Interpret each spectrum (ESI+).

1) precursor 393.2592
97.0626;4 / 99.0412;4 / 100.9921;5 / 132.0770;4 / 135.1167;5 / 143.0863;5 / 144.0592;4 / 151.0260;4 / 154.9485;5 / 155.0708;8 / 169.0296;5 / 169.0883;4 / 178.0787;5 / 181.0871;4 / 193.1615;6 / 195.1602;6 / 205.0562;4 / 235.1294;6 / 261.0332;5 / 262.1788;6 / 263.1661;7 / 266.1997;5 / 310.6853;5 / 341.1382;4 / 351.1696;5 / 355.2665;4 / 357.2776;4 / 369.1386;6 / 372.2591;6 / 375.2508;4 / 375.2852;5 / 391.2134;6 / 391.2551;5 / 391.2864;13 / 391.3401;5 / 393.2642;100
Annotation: Small ions: 135.1167 C10H15+. No formula scored well. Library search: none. RT = 5.5 min

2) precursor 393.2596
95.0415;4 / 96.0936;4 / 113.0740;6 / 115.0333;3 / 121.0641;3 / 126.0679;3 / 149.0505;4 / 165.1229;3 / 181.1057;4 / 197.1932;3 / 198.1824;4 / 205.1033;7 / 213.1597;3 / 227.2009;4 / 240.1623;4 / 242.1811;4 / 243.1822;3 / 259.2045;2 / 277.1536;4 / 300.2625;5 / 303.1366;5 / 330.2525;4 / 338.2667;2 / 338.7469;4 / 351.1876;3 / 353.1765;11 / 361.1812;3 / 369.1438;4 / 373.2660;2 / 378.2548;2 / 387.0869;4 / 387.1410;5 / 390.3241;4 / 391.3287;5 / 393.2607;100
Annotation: Ion formula probably C21H38NaO5+. This ion alone may not settle the call. RT = 5.5 min

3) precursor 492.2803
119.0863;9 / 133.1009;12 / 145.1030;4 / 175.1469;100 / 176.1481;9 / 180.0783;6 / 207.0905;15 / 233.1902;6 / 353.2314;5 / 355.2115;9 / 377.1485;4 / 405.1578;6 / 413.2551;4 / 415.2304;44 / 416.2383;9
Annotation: Likely formula C23H38O10 ([M+NH4]+, ion C23H42NO10+). Class: Carboxylic acids and derivatives. RT = 5.5 min.
Ranked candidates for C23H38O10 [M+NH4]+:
  0.09 (4,6,7,9-tetraacetyloxy-5-propyldecan-2-yl) acetate, CCCC(C(CC(C)OC(C)=O)OC(C)=O)C(OC(C)=O)C(CC(C)OC(C)=O)OC(C)=O
  0.05 CCCC(CC(CC(CC(CC(C)OC(C)=O)OC(C)=O)OC(C)=O)OC(C)=O)OC(C)=O (in silico)
  0.86 none of these
Annotated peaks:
  m/z 415.2304 C21H35O8+ (C2H7NO2 lost)
  m/z 355.2115 C19H31O6+ (C4H11NO4 lost)
  m/z 353.2314 C20H33O5+ (C3H9NO5 lost)
  m/z 233.1902 C16H25O+
  m/z 175.1469 C13H19+
  m/z 133.1009 C10H13+
  m/z 119.0863 C9H11+

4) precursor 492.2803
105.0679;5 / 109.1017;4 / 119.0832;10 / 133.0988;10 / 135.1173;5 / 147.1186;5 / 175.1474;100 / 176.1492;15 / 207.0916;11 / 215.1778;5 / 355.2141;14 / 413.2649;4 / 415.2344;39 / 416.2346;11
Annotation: Likely formula C23H38O10 ([M+NH4]+, ion C23H42NO10+). This scan alone may not settle the call. RT = 5.4 min.
Annotated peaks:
  m/z 355.2141 C22H29NO3+•
  m/z 215.1778 C16H23+
  m/z 175.1474 C13H19+
  m/z 135.1173 C10H15+
  m/z 109.1017 C8H13+

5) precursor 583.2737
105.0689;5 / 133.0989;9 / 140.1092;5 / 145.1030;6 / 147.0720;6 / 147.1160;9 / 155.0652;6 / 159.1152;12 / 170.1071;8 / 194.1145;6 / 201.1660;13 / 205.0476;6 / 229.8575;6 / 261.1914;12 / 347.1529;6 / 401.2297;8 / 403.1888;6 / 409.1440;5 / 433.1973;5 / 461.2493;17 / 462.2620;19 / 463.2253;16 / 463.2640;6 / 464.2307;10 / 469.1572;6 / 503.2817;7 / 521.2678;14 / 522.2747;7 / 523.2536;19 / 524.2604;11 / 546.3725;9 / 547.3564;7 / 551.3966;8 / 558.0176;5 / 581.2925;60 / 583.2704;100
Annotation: Ion formula probably C27H44NaO12+. This scan alone may not settle the call. RT = 5.5 min

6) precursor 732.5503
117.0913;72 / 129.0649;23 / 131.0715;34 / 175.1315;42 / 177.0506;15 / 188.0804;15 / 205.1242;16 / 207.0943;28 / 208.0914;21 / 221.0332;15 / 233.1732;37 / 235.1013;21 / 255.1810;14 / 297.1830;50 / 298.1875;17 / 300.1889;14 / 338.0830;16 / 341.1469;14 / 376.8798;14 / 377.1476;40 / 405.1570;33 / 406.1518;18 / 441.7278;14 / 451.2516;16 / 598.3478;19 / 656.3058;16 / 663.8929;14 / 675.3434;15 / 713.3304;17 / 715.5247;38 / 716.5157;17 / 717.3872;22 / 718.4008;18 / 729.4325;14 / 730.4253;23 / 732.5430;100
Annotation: Ion formula probably C36H78NO13+. This scan alone may not settle the call. RT = 5.5 min

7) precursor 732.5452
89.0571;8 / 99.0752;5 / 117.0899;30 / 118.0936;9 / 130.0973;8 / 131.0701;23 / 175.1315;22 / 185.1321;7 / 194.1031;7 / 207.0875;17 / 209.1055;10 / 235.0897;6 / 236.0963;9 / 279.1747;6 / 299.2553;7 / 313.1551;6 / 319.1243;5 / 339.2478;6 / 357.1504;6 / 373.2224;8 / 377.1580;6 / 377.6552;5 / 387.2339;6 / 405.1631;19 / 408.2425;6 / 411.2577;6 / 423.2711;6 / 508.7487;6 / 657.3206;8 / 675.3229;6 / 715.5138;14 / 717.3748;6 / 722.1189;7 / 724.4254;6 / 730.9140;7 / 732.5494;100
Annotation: Ion formula probably C36H78NO13+. This scan alone may not settle the call. RT = 5.6 min

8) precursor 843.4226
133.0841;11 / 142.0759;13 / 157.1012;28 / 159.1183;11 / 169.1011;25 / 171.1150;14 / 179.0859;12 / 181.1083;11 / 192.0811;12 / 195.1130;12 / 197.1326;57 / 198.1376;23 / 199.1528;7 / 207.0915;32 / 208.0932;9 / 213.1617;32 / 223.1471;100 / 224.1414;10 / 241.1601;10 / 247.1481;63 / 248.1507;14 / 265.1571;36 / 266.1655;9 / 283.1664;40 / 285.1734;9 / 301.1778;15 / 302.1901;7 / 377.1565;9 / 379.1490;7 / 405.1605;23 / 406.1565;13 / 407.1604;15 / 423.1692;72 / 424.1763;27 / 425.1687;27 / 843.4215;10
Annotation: Small ions: 169.1011 C13H13+, 157.1012 C12H13+. No formula scored well. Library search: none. RT = 5.5 min

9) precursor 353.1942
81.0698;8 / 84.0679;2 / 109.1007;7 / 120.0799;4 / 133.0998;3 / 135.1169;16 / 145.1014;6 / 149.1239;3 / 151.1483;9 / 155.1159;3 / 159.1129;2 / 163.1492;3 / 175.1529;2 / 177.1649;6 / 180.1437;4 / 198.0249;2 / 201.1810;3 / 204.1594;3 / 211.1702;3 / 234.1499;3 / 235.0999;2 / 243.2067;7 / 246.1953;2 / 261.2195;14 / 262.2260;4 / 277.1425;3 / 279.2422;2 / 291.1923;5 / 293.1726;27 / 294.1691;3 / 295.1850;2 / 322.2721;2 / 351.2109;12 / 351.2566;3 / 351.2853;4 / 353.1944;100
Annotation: Precursor loses C2H4O2 to 293.1726. Small ions: 151.1483 C11H19+, 145.1014 C11H13+, 135.1169 C10H15+, 120.0799 C8H10N+, 109.1007 C8H13+, 81.0698 C6H9+. No formula scored well. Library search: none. RT = 5.6 min

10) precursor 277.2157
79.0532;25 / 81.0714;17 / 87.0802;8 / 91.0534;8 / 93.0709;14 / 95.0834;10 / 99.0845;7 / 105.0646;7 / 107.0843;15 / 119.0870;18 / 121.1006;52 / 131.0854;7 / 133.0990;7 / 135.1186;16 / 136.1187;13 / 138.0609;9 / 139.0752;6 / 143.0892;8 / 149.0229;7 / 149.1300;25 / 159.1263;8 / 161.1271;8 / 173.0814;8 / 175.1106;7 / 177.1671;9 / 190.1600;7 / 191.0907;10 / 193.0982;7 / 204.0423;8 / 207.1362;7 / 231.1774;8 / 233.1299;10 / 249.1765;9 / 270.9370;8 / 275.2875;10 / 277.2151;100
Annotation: The ion is C18H29O2+. RT = 5.5 min

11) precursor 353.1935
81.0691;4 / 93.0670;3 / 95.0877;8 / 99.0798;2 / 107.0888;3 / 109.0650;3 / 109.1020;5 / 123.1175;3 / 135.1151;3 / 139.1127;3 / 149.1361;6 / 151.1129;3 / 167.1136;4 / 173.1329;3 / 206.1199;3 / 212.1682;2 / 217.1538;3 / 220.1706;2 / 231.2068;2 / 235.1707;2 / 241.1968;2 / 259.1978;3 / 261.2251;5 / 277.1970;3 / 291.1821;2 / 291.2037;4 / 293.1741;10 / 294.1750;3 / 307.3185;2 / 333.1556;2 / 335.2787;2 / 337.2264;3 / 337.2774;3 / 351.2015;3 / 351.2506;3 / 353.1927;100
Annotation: Ion formula probably C17H30NaO6+. This scan alone may not settle the call. RT = 5.6 min

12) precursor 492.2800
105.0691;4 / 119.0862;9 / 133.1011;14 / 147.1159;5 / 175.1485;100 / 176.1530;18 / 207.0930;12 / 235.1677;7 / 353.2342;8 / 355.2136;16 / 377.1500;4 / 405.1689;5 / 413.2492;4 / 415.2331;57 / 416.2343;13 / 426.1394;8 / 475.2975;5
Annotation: Likely formula C23H38O10 ([M+NH4]+, ion C23H42NO10+). Class: Carboxylic acids and derivatives. RT = 5.4 min.
Ranked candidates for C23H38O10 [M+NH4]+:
  0.09 (4,6,7,9-tetraacetyloxy-5-propyldecan-2-yl) acetate, CCCC(C(CC(C)OC(C)=O)OC(C)=O)C(OC(C)=O)C(CC(C)OC(C)=O)OC(C)=O
  0.05 CCCC(CC(CC(CC(CC(C)OC(C)=O)OC(C)=O)OC(C)=O)OC(C)=O)OC(C)=O (in silico)
  0.86 none of these
Annotated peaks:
  m/z 415.2331 C21H35O8+ (C2H7NO2 lost)
  m/z 413.2492 C22H37O7+ (CH5NO3 lost)
  m/z 355.2136 C22H29NO3+•
  m/z 235.1677 C15H23O2+
  m/z 175.1485 C13H19+
  m/z 147.1159 C11H15+
  m/z 133.1011 C10H13+
  m/z 119.0862 C9H11+
  m/z 105.0691 C8H9+

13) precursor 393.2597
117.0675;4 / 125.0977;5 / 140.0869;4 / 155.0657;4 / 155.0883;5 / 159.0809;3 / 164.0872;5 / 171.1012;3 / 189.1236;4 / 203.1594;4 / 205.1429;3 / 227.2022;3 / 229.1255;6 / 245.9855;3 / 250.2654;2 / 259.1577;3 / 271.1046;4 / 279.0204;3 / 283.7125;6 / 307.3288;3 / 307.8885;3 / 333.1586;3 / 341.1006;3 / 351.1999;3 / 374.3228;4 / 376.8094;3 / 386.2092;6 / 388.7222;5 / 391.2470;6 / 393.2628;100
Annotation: Ion formula probably C21H38NaO5+. This ion alone may not settle the call. RT = 5.5 min

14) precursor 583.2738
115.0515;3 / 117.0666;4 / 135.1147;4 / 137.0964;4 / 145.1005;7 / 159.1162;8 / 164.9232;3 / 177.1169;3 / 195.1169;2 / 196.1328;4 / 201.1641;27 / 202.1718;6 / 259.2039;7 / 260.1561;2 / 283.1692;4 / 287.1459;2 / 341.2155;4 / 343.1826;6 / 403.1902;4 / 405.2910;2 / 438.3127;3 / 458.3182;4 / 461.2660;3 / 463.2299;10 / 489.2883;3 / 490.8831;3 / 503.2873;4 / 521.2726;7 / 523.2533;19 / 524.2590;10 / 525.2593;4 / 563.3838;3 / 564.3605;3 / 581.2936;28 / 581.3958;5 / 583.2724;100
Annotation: Ion formula probably C27H44NaO12+. This scan alone may not settle the call. RT = 5.6 min.
Annotated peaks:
  m/z 583.2724 precursor
  m/z 521.2726 C26H42NaO9+ (CH2O3 lost)
  m/z 403.1902 C17H32NaO9+ (C10H12O3 lost)
  m/z 341.2155 C15H33O8+
  m/z 287.1459 C12H24NaO6+
  m/z 283.1692 C19H23O2+
  m/z 202.1718 C15H22+•
  m/z 201.1641 C15H21+
  m/z 195.1169 C15H15+
  m/z 159.1162 C12H15+
  m/z 145.1005 C11H13+
  m/z 137.0964 C9H13O+

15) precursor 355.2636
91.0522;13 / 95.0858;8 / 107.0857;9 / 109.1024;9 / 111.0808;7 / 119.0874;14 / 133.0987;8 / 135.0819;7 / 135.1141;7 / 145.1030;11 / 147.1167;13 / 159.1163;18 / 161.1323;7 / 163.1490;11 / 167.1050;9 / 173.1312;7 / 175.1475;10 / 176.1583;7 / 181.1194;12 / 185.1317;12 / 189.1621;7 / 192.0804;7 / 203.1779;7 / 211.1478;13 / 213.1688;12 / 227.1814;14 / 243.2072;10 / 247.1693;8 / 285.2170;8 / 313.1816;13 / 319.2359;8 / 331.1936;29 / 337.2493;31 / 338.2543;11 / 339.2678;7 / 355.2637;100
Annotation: Ion formula probably C24H35O2+. RT = 5.4 min

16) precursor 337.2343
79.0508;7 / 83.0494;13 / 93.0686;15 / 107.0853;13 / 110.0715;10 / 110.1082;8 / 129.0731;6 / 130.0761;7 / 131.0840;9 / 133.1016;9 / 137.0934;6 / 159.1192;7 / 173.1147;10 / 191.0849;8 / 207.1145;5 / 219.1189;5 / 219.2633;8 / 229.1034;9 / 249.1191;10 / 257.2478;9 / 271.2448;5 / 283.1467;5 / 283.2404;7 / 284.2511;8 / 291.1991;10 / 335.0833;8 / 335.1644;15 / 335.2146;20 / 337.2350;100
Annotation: Ion formula probably C20H33O4+. This scan alone may not settle the call. RT = 5.5 min

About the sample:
Sample origin: Homo sapiens
Instrument: maXis impact HD
Preparation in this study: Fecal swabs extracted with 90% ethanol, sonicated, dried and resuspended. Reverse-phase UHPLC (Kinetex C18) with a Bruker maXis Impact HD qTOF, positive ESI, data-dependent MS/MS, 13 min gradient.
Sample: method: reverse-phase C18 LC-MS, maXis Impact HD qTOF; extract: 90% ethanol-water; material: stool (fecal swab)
Study: American Gut Phase 1 - Metabolomics
Accession: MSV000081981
